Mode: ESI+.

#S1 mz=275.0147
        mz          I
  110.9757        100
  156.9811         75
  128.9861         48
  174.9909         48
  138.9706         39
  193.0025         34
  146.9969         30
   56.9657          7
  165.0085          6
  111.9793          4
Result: Reads as inorganic or metal-containing ion. (p = 0.80). RT 0.5 min.

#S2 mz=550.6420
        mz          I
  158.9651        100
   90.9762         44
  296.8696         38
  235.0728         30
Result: Reads as inorganic or metal-containing ion. A better scan would help confirm this. (p = 0.70). RT 11.7 min.

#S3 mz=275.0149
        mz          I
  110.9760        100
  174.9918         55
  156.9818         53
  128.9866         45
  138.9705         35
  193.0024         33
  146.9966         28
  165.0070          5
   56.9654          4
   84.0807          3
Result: Reads as inorganic or metal-containing ion. (p = 0.80). RT 0.5 min.

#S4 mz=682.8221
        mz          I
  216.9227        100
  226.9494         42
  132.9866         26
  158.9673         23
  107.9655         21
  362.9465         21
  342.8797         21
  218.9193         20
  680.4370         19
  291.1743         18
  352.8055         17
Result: Reads as inorganic or metal-containing ion. A better scan would help confirm this. (p = 0.71). RT 12.4 min.

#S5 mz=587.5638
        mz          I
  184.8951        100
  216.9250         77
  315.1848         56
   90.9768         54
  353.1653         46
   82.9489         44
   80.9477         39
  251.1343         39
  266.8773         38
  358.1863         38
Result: Reads as inorganic or metal-containing ion. A better scan would help confirm this. (p = 0.78). RT 11.2 min.

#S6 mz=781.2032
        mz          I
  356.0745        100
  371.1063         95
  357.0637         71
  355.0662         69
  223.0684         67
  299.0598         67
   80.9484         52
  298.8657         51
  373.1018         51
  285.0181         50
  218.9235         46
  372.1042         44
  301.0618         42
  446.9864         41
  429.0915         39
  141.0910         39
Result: Reads as siloxane background ion. A better scan would help confirm this. (p = 0.93). RT 10.7 min.

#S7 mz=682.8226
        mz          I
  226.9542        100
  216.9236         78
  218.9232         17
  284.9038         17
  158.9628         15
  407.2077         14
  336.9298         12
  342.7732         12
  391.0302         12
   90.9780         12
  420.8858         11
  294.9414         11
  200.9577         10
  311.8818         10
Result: Reads as inorganic or metal-containing ion. (p = 0.80). RT 13.0 min.

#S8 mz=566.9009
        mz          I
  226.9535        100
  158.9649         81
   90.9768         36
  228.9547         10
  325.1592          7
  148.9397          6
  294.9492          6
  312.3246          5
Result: Reads as inorganic or metal-containing ion. (p = 0.80). RT 13.0 min.

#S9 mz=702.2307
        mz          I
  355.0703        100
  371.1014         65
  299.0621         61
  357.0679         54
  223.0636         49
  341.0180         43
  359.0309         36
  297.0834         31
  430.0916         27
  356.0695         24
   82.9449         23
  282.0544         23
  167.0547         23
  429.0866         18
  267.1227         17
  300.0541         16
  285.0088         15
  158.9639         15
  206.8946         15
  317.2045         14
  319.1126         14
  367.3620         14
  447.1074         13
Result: Reads as siloxane background ion. (p = 0.95). RT 10.0 min.

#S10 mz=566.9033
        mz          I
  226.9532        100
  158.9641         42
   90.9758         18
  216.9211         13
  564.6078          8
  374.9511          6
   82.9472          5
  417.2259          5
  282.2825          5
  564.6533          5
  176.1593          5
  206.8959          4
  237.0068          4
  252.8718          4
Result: Reads as inorganic or metal-containing ion. (p = 0.80). RT 13.0 min.

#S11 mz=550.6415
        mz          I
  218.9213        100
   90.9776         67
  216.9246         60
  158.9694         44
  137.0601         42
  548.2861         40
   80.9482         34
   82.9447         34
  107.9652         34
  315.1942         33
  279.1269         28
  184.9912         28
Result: Reads as inorganic or metal-containing ion. A better scan would help confirm this. (p = 0.71). RT 12.8 min.

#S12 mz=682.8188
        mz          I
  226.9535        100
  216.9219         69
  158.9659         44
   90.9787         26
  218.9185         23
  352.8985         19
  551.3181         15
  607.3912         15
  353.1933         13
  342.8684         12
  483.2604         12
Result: Reads as inorganic or metal-containing ion. (p = 0.80). RT 13.1 min.

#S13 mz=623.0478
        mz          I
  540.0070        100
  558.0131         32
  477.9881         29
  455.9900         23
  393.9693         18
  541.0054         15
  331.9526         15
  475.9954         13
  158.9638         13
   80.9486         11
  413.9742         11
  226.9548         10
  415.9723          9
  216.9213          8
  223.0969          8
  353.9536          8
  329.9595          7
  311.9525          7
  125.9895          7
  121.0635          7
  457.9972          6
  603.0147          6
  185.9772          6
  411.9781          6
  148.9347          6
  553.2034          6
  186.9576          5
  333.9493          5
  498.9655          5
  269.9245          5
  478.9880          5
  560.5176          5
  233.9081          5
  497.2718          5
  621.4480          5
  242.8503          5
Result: Reads as inorganic or metal-containing ion. A better scan would help confirm this. (p = 0.77). RT 11.7 min.

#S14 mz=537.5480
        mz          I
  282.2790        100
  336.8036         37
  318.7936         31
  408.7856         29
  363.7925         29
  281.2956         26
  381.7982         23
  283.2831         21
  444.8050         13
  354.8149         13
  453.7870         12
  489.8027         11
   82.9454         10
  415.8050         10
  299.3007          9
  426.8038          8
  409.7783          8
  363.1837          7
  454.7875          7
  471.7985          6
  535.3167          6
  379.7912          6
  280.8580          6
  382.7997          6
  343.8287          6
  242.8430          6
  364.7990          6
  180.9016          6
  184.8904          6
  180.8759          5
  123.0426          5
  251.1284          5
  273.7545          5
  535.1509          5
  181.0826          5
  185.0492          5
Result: Reads as inorganic or metal-containing ion. (p = 0.80). RT 10.8 min.

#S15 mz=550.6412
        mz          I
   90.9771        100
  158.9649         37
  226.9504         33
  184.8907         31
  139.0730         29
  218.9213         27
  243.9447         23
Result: Reads as inorganic or metal-containing ion. A better scan would help confirm this. (p = 0.65). RT 12.3 min.

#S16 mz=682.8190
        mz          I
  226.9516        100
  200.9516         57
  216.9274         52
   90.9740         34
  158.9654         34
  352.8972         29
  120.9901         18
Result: Reads as inorganic or metal-containing ion. A better scan would help confirm this. (p = 0.66). RT 13.0 min.

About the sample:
Organism or sample type: Homo sapiens
Instrument: maXis
Preparation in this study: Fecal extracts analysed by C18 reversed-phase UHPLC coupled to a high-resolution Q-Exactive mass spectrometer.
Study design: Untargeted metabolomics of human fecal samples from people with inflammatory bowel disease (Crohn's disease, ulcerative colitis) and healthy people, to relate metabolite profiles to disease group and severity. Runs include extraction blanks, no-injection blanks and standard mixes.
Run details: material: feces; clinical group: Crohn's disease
Project: IBD Severity Part 2 Human Samples
